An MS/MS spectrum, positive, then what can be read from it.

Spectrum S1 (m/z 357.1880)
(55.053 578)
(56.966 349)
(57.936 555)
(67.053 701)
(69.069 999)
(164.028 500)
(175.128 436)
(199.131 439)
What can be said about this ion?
Ion formula probably C16H30NaO7+. This scan alone may not settle the call. Retention time: 3.0 min.

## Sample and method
Source: Tunicata
Acquired on: 6545 Q-TOF LC/MS
Preparation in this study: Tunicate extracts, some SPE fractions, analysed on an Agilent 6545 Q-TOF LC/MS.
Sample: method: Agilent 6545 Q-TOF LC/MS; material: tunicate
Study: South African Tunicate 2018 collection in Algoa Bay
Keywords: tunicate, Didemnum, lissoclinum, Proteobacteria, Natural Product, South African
